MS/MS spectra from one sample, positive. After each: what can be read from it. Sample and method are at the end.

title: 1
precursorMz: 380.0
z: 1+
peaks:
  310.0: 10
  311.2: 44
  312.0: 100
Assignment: Likely inorganic or metal-containing ion. A better scan would help confirm this. Retention 2610 s. CE 35.

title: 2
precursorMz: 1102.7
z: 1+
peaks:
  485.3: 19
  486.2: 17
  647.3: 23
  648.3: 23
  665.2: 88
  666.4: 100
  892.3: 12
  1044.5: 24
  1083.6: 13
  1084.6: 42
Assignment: Tentatively Aureobasidin A, CCC(C)C1NC(=O)C2CCCN2C(=O)C(Cc2ccccc2)N(C)C(=O)C(Cc2ccccc2)NC(=O)C(C(C)C)N(C)C(=O)C(C(C)CC)OC(=O)C(C(C)(C)O)N(C)C(=O)C(CC(C)C)NC(=O)C(C(C)C)N(C)C1=O or a related isomer (C60H92N8O11, [M+H]+). The selected precursor is its M+1 isotope peak. Retention 2606 s. CE 35.

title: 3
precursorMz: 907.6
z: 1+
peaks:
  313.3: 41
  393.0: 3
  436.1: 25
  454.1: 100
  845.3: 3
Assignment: Tentative composition C42H89N2O14P2+. This ion alone may not settle the call. Retention 2568 s. CE 35.

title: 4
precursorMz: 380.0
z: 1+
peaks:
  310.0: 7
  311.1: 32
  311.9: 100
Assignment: Likely inorganic or metal-containing ion. A better scan would help confirm this. Retention 2617 s. CE 35.

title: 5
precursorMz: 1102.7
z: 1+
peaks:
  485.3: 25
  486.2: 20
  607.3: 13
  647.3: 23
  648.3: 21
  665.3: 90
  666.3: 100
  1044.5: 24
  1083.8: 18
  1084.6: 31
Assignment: Tentatively Aureobasidin A, CCC(C)C1NC(=O)C2CCCN2C(=O)C(Cc2ccccc2)N(C)C(=O)C(Cc2ccccc2)NC(=O)C(C(C)C)N(C)C(=O)C(C(C)CC)OC(=O)C(C(C)(C)O)N(C)C(=O)C(CC(C)C)NC(=O)C(C(C)C)N(C)C1=O or a related isomer (C60H92N8O11, [M+H]+). The selected precursor is its M+1 isotope peak. Retention 2627 s. CE 35.

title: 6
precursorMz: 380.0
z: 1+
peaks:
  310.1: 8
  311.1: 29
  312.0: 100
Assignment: Likely inorganic or metal-containing ion. A better scan would help confirm this. Retention 2520 s. CE 35.

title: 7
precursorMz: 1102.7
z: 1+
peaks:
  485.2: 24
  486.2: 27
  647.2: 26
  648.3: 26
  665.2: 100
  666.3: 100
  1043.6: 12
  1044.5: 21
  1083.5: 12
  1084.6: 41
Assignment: Tentatively Aureobasidin A, CCC(C)C1NC(=O)C2CCCN2C(=O)C(Cc2ccccc2)N(C)C(=O)C(Cc2ccccc2)NC(=O)C(C(C)C)N(C)C(=O)C(C(C)CC)OC(=O)C(C(C)(C)O)N(C)C(=O)C(CC(C)C)NC(=O)C(C(C)C)N(C)C1=O or a related isomer (C60H92N8O11, [M+H]+). The selected precursor is its M+1 isotope peak. Retention 2516 s. CE 35.

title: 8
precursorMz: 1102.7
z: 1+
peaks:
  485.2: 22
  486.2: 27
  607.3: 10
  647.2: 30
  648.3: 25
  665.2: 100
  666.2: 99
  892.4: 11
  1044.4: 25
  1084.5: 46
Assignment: Tentative composition C60H93N8O11+. The selected precursor is its M+1 isotope peak. Retention 2543 s. CE 35.

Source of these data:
Study organism: Spinacia oleracea
Mass spectrometer: LTQ-FT (Thermo Fisher Scientific)
Run details: treatment: no film; tissue: leaf; cultivar: Nihon; organism: Spinacia oleracea
